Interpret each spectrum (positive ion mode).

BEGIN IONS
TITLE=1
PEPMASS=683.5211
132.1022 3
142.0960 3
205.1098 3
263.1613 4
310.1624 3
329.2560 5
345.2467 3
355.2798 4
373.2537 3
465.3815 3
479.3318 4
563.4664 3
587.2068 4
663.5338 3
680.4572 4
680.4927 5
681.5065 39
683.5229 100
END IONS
Ion formula probably C43H71O6+. A better scan would help confirm this. Observed at 798 s.

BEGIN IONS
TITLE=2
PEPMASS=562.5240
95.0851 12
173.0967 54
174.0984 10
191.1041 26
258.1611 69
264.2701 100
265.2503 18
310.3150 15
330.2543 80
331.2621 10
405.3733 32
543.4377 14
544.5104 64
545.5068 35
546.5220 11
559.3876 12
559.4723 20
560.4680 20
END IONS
Composition C36H68NO3+; not identified further. A better scan would help confirm this. Observed at 800 s.

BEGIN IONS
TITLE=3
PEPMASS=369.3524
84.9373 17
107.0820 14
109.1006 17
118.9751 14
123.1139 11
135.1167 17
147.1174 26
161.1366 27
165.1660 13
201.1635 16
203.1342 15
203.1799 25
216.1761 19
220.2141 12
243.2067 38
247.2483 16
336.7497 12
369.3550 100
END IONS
Composition C27H45+; not identified further. Observed at 798 s.

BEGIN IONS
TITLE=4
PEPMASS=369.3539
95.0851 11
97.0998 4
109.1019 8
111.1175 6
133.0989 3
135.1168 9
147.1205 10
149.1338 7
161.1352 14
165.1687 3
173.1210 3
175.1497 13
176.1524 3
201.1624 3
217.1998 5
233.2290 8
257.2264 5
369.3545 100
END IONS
Ion formula probably C27H45+. Observed at 796 s.

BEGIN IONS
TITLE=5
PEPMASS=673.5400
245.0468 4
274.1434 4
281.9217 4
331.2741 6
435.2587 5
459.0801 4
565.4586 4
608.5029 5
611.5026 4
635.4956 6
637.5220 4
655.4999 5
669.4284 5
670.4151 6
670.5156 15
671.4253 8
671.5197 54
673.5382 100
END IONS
Ion formula probably C42H73O6+. The call may need more than this one scan. Observed at 796 s.

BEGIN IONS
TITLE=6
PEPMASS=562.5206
109.1008 6 C8H13+
252.2714 12 C17H34N+
258.1613 22
262.2525 6 C18H32N+
263.2344 7
264.2279 6
264.2713 100 C18H34N+
265.2732 26
282.2754 15
317.2870 6 C22H37O+
330.2521 12
526.5015 7 C36H64NO+
527.4868 7 C36H63O2+
544.5091 82 C36H66NO2+
545.5104 31
546.5086 10
559.4706 18
560.4690 7
END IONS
Probably Cer 36:3;O2, C36H67NO3, as [M+H]+. Observed at 797 s.

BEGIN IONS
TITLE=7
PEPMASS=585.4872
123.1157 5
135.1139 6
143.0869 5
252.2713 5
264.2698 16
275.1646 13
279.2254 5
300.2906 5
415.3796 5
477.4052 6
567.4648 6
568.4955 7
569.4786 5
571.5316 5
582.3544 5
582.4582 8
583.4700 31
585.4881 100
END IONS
Ion formula probably C38H65O4+. A better scan would help confirm this. Observed at 799 s.

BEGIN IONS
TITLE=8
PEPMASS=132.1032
86.0956 68 C5H12N+
87.0993 4
106.0166 6
109.0170 3
111.0204 5
121.9706 5
132.1036 100 precursor
END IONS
[M+H]+ of C6H13NO2; a weak lead is Leucine, CC(C)CC(N)C(=O)O or something close to it. Class: Carboxylic acids and derivatives. A better scan would help confirm this. Observed at 796 s.
Structure candidates for C6H13NO2 [M+H]+, most likely first: Leucine, CC(C)CC(N)C(=O)O 63%; Isoleucine, CCC(C)C(N)C(=O)O 4%; other 33%

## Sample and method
Sample origin: Mus musculus
Mass spectrometer: maXis
Preparation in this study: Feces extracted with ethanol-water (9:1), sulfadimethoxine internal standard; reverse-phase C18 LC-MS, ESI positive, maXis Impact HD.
Strain: C57Bl/6
Health: NASH, obese, no b or t cells
Genotype: Rag1 knockout
Material: feces
Extract: ethanol-water (9:1)
Time: 11 months
Antibiotics: none
Treatment: high-fat diet
Method: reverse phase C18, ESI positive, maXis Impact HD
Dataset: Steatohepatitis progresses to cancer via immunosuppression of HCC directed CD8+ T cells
